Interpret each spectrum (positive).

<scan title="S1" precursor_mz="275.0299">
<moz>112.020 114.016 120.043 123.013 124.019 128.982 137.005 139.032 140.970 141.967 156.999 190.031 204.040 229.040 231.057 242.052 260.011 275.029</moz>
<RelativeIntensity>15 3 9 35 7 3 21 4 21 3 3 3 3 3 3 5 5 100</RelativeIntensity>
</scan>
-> Ion formula probably C13H11N2OS2+. Retention 3.1 min.
Annotated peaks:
275.029 C13H11N2OS2+ precursor
231.057 C12H11N2OS+ (loss of CS)
190.031 C10H8NOS+ (loss of C3H3NS)
140.970 C5H3NS2+•
139.032 C6H7N2S+
137.005 C7H5OS+
128.982 C5H5S2+
123.013 C6H5NS+•
120.043 C7H6NO+
112.020 C5H6NS+
Ranked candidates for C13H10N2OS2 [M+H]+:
4-[(4-thiophen-2-yl-1,3-thiazol-2-yl)amino]phenol, Oc1ccc(Nc2nc(-c3cccs3)cs2)cc1 0.20
3-[(4-thiophen-2-yl-1,3-thiazol-2-yl)amino]phenol, Oc1cccc(Nc2nc(-c3cccs3)cs2)c1 0.07
2-[4-(2-methyl-1,3-thiazol-4-yl)-1,3-thiazol-2-yl]phenol, Cc1nc(-c2csc(-c3ccccc3O)n2)cs1 0.06
none of these 0.67

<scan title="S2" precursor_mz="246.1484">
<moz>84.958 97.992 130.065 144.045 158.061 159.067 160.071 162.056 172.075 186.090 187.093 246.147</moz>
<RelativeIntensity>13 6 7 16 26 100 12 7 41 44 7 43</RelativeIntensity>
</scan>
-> Formula candidates: C15H20NO2+ 0.81. If right, neutral C15H19NO2, [M+H]+. If C15H20NO2+: main product ions: 186.090 C12H12NO+, 172.075 C11H10NO+, 130.065 C9H8N+. Retention 4.7 min.

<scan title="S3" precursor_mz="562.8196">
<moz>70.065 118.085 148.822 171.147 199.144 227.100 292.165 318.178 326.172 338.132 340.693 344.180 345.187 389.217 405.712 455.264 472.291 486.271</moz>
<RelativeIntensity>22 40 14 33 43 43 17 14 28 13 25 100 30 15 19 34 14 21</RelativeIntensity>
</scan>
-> Low-mass fragments fit 118.085 C5H12NO2+, 70.065 C4H8N+. Commonly read as 70.065 (proline immonium), though other structures fit. Retention 3.7 min.

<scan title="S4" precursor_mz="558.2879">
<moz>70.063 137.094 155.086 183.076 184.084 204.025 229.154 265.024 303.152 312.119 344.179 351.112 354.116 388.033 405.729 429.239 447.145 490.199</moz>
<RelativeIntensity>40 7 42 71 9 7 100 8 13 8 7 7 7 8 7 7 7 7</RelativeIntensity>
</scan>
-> Ion C28H40N5O7+, likely [M+H]+ of C28H39N5O7; structure open. A better scan would help confirm this. Retention 3.8 min.
Annotated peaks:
344.179 C15H26N3O6+
303.152 C11H21N5O5+•
229.154 C11H21N2O3+
204.025 C5H6N3O6+
183.076 C8H11N2O3+

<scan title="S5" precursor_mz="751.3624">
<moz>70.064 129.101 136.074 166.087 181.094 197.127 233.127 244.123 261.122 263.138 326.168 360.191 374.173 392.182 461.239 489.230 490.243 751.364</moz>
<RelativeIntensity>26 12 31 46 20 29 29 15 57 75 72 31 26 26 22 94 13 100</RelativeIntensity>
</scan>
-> [M+H]+ of C38H50N6O10; probably CC(C)C(NC(=O)C1CCCN1C(=O)C(N)Cc1ccc(O)cc1)C(=O)NC(CCC(=O)O)C(=O)N1CCCC1C(=O)NC(Cc1ccccc1)C(=O)O or a near isomer. Class: Carboxylic acids and derivatives. Retention 3.2 min.
Annotated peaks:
751.364 C38H51N6O10+ precursor
374.173 C24H24NO3+
360.191 C19H26N3O4+
263.138 C14H19N2O3+
261.122 C14H17N2O3+
244.123 C5H18N5O6+
233.127 C13H17N2O2+
197.127 C10H17N2O2+
136.074 C6H8N4+•
129.101 C6H13N2O+
Ranked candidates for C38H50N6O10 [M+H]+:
CC(C)C(NC(=O)C1CCCN1C(=O)C(N)Cc1ccc(O)cc1)C(=O)NC(CCC(=O)O)C(=O)N1CCCC1C(=O)NC(Cc1ccccc1)C(=O)O 0.75
none of these 0.25

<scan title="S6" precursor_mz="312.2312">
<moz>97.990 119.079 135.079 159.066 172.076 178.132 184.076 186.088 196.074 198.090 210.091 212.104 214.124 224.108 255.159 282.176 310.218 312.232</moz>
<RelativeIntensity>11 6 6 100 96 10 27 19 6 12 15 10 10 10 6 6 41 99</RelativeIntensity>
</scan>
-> Ion C21H30NO+, likely [M+H]+ of C21H29NO; structure open. Class: Quinolines and derivatives. Retention 6.8 min.
Annotated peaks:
312.232 C21H30NO+ precursor
198.090 C13H12NO+
172.076 C11H10NO+
159.066 C10H9NO+•
135.079 C9H11O+
Ranked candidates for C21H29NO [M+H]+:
2-(3'-(2'-hexylcyclopropyl)propyl)-4-hydroxyquinoline, CCCCCCC1CC1CCCc1cc(=O)c2ccccc2[nH]1 0.07
CCCCCCC=CCCCCc1cc(=O)c2ccccc2[nH]1 (in silico) 0.06
none of these 0.87

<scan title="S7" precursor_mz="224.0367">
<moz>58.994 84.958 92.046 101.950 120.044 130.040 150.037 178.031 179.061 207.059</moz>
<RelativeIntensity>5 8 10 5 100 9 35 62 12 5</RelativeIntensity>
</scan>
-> Tentatively Dihydroaeruginoic acid, O=C(O)C1CSC(c2ccccc2O)=N1 (C10H9NO3S, [M+H]+). Class: Carboxylic acids and derivatives. Retention 3.9 min.
Annotated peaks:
178.031 C9H8NOS+ (loss of CH2O2)
150.037 C8H8NS+ (loss of C2H2O3)
120.044 C7H6NO+
58.994 C2H3S+
Ranked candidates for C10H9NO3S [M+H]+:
Dihydroaeruginoic acid, O=C(O)C1CSC(c2ccccc2O)=N1 0.70
O=C(O)C1CN=C(c2ccc(O)cc2)S1 0.03
O=C(O)C1CN=C(c2ccccc2O)S1 0.03
none of these 0.24

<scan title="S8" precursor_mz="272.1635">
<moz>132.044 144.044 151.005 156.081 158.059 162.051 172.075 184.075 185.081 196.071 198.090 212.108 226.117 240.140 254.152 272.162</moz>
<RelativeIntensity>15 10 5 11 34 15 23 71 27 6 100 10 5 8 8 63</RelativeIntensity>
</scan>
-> Formula candidates: C17H22NO2+ 0.94. If right, neutral C17H21NO2, [M+H]+. If C17H22NO2+: fragments: 254.152 C17H20NO+, 198.090 C13H12NO+, 184.075 C12H10NO+, 172.075 C11H10NO+, 158.059 C10H8NO+, 144.044 C9H6NO+, 132.044 C8H6NO+. Retention 5.4 min.

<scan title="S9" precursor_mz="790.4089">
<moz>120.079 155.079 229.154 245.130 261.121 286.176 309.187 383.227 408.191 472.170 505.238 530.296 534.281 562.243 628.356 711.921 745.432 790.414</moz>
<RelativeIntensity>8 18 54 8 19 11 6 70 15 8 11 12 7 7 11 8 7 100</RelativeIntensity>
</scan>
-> Ion C41H56N7O9+, likely [M+H]+ of C41H55N7O9; structure open. Retention 3.6 min.
Annotated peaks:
790.414 C41H56N7O9+ precursor
562.243 C32H36NO8+
530.296 C27H40N5O6+
309.187 C10H25N6O5+
245.130 C19H17+
229.154 C11H21N2O3+
155.079 C5H9N5O+•
120.079 C8H10N+
Ranked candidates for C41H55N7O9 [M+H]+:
CCC(C)C(NC(=O)C1CCCN1C(=O)CNC(=O)C1CCCN1C(=O)C(Cc1ccccc1)NC(=O)C1CCCN1C(=O)C(N)Cc1ccc(O)cc1)C(=O)O 0.48
CCC(C)C(NC(=O)C1CCCN1C(=O)C(Cc1ccccc1)NC(=O)C1CCCN1C(=O)CNC(=O)C1CCCN1C(=O)C(N)Cc1ccc(O)cc1)C(=O)O 0.04
none of these 0.48

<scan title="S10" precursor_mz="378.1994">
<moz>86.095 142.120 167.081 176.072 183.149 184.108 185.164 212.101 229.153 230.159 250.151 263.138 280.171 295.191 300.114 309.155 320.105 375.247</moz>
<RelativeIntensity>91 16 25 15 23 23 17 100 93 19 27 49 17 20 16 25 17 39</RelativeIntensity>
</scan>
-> Low-mass fragments fit 167.081 C8H11N2O2+, 86.095 C5H12N+. Commonly read as 86.095 (leucine or isoleucine immonium), though other structures fit. Retention 2.9 min.

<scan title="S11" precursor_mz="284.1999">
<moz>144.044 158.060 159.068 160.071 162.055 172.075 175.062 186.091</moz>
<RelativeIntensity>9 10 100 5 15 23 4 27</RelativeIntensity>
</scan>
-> Ion C19H26NO+, likely [M+H]+ of C19H25NO; structure open. Class: Quinolines and derivatives. A better scan would help confirm this. Retention 6.0 min.
Annotated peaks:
186.091 C12H12NO+ (loss of C7H14)
172.075 C11H10NO+
159.068 C10H9NO+•
158.060 C10H8NO+
144.044 C9H6NO+

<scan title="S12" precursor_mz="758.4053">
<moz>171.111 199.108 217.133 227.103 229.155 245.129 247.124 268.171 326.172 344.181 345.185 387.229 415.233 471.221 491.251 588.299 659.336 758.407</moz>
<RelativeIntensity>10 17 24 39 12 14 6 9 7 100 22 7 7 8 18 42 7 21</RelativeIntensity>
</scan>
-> Ion C37H56N7O10+, likely [M+H]+ of C37H55N7O10; structure open. Class: Carboxylic acids and derivatives. Retention 3.3 min.
Annotated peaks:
758.407 C37H56N7O10+ precursor
659.336 C32H47N6O9+ (loss of C5H9NO)
491.251 C29H35N2O5+
326.172 C16H20N7O+
268.171 C7H22N7O4+
245.129 C14H17N2O2+
229.155 C11H21N2O3+
217.133 C13H17N2O+
199.108 C9H15N2O3+
Ranked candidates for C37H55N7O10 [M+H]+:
CC(NC(=O)C(N)C(C)C)C(=O)N1CCCC1C(=O)NC(Cc1ccccc1)C(=O)N1CCCC1C(=O)NC(CCC(=O)O)C(=O)NC(C(=O)O)C(C)C (in silico) 0.22
none of these 0.78

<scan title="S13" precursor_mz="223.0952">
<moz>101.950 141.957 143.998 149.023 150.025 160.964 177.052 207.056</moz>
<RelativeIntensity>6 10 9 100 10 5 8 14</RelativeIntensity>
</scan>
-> Ion C12H15O4+, likely [M+H]+ of C12H14O4; structure open. Retention 5.3 min.
Annotated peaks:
149.023 C8H5O3+ (loss of C4H10O)
Ranked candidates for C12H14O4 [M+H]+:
Diethyl phthalate, CCOC(=O)c1ccccc1C(=O)OCC 0.39
Monobutyl phthalate, CCCCOC(=O)c1ccccc1C(=O)O 0.09
none of these 0.52

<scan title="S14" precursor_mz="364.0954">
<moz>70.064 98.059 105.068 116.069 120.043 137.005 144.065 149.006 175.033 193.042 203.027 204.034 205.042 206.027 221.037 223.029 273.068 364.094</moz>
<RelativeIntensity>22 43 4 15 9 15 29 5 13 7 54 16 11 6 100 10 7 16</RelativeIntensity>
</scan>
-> Ion formula probably C16H18N3O5S+. Retention 3.9 min.
Annotated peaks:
364.094 C16H18N3O5S+ precursor
273.068 C14H13N2O2S+ (loss of C2H5NO3)
221.037 C10H9N2O2S+
206.027 C10H8NO2S+
205.042 C10H9N2OS+
204.034 C10H8N2OS+•
203.027 C10H7N2OS+
193.042 C9H9N2OS+
144.065 C6H10NO3+
137.005 C7H5OS+
120.043 C7H6NO+
98.059 C5H8NO+
70.064 C4H8N+

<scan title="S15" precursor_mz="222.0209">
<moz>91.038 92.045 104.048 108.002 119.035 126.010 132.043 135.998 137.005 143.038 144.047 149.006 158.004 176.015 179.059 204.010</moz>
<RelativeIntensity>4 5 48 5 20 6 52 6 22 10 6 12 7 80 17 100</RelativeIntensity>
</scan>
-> The ion is C10H8NO3S+. A better scan would help confirm this. Retention 4.2 min.

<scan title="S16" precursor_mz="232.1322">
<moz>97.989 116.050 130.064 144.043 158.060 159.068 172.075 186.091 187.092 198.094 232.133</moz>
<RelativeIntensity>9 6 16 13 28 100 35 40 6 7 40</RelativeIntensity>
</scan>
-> Tentatively 1-hydroxy-2-pentylquinolin-4-one, CCCCCc1cc(=O)c2ccccc2n1O (C14H17NO2, [M+H]+). Class: Quinolines and derivatives. Retention 4.2 min.
Annotated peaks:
232.133 C14H18NO2+ precursor
186.091 C12H12NO+ (loss of C2H6O)
172.075 C11H10NO+ (loss of C3H8O)
159.068 C10H9NO+•
158.060 C10H8NO+ (loss of C4H10O)
144.043 C9H6NO+ (loss of C5H12O)
130.064 C9H8N+
116.050 C8H6N+
Ranked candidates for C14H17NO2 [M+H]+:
1-hydroxy-2-pentylquinolin-4-one, CCCCCc1cc(=O)c2ccccc2n1O 0.56
none of these 0.44

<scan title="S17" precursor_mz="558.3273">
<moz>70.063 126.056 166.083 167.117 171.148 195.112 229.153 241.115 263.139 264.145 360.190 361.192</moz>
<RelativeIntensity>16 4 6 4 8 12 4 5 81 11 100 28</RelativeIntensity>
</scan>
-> [M+H]+ of C29H43N5O6; probably CC(C)C(N)C(=O)NC(C(=O)N1CCCC1C(=O)N1CCCC1C(=O)NC(Cc1ccccc1)C(=O)O)C(C)C or a near isomer. Class: Polypeptides. Retention 3.1 min.
Annotated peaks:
360.190 C19H26N3O4+
263.139 C14H19N2O3+
229.153 C11H21N2O3+
195.112 C10H15N2O2+
171.148 C9H19N2O+
167.117 C9H15N2O+
Ranked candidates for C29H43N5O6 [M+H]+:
CC(C)C(N)C(=O)NC(C(=O)N1CCCC1C(=O)N1CCCC1C(=O)NC(Cc1ccccc1)C(=O)O)C(C)C 0.76
none of these 0.24

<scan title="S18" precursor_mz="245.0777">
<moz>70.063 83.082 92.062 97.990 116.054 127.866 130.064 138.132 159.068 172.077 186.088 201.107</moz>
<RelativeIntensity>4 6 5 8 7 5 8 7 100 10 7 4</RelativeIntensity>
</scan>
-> The ion is C12H14NaO4+. Another ion of the same compound would help confirm this. Much of the strong signal is not assigned to this ion. Retention 5.2 min.

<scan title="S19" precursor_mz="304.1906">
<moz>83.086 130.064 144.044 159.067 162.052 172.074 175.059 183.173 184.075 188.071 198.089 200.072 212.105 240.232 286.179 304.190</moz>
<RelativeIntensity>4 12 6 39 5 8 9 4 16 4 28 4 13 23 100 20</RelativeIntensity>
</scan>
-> Formula candidates: C18H26NO3+ 0.89. If right, neutral C18H25NO3, [M+H]+. If C18H26NO3+: assigned ions: 286.179 C18H24NO2+, 183.173 C12H23O+, 144.044 C9H6NO+, 83.086 C6H11+. Precursor loses H2O to 286.179. Retention 5.1 min.

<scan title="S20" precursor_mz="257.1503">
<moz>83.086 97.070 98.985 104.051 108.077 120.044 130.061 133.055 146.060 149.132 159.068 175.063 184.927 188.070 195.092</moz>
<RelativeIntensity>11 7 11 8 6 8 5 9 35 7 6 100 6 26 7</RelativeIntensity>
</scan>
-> The ion is C15H22NaO2+. Another ion of the same compound would help confirm this. Much of the strong signal is not assigned to this ion. Retention 6.8 min.

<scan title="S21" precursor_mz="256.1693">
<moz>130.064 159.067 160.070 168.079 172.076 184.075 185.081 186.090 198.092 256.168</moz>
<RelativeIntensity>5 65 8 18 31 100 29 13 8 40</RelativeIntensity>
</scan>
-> Formula candidates: C17H22NO+ 0.91. If right, neutral C17H21NO, [M+H]+. If C17H22NO+: peaks explained: 198.092 C13H12NO+, 184.075 C12H10NO+, 172.076 C11H10NO+, 130.064 C9H8N+. Retention 5.5 min.

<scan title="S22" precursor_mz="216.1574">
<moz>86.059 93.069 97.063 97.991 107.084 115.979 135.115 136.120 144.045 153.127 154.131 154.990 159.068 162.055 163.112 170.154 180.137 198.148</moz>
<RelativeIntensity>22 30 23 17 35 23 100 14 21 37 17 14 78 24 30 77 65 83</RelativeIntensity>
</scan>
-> Precursor loses 2 H2O to 180.137. Low-mass fragments fit 153.127 C10H17O+, 86.059 C4H8NO+. Retention 3.6 min.

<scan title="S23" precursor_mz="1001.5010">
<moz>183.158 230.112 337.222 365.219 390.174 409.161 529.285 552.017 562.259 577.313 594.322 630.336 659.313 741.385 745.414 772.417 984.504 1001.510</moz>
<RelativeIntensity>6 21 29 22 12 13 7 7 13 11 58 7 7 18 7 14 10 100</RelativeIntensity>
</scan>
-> Ion formula probably C50H69N10O12+. A better scan would help confirm this. Retention 3.4 min.
Annotated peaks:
1001.510 C50H69N10O12+ precursor
984.504 C50H68N10O11+•
230.112 C9H16N3O4+
Ranked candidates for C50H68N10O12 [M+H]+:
CCC(C)C(NC(=O)C1CCCN1C(=O)CNC(=O)C1CCCN1C(=O)C(Cc1ccccc1)NC(=O)C1CCCN1C(=O)C(N)Cc1ccc(O)cc1)C(=O)N1CCCC1C(=O)NC(CC(N)=O)C(=O)O 0.17
none of these 0.83

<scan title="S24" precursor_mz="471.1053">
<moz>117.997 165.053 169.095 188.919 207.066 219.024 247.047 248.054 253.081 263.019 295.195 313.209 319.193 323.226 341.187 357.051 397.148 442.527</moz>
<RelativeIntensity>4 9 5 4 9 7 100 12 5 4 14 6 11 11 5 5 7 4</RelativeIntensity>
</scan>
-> [2M+Na]+ of C13H8N2O2, probably phenazine-1-carboxylic acid, O=C(O)c1cccc2nc3ccccc3nc12. Class: Diazanaphthalenes. Another ion of the same compound would help confirm this. Retention 4.3 min.
Annotated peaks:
247.047 C13H8N2NaO2+
207.066 C12H7N4+

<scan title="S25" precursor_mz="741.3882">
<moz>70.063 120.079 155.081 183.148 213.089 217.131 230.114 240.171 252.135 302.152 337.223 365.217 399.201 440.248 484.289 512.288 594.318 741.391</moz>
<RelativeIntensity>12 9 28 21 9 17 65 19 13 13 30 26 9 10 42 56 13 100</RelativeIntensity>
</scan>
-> Tentatively CCC(C)C(NC(=O)C1CCCN1C(=O)CNC(=O)C1CCCN1C(=O)C(N)Cc1ccccc1)C(=O)N1CCCC1C(=O)NC(CC(N)=O)C(=O)O or a related isomer (C36H52N8O9, [M+H]+). Class: Polypeptides. Retention 3.1 min.
Annotated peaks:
741.391 C36H53N8O9+ precursor
594.318 C34H40N7O3+
512.288 C32H38N3O3+
440.248 C20H34N5O6+
337.223 C17H29N4O3+
302.152 C21H20NO+
230.114 C10H12N7+
217.131 C11H15N5+•
213.089 C14H13O2+
183.148 C10H19N2O+
155.081 C7H11N2O2+
120.079 C8H10N+
Ranked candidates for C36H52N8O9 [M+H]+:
CCC(C)C(NC(=O)C1CCCN1C(=O)CNC(=O)C1CCCN1C(=O)C(N)Cc1ccccc1)C(=O)N1CCCC1C(=O)NC(CC(N)=O)C(=O)O 0.66
none of these 0.34

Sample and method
Source: Pseudomonas aeruginosa
Acquired on: impact
Preparation in this study: Cultures extracted with 1:1 ethyl acetate/methanol, dried, resuspended in methanol with glycocholic acid, diluted 10-fold. Bruker Maxis II qTOF, Agilent UPLC, Kinetex C18, 9 min water-acetonitrile gradient with 0.1% formic acid, positive mode data-dependent MS/MS.
This injection: strain: PAO1; medium: SCFM1; time: 72 h
Study: Porcine Gastric Mucin Impacts Pseudomonas aeruginosa Chemotype
MassIVE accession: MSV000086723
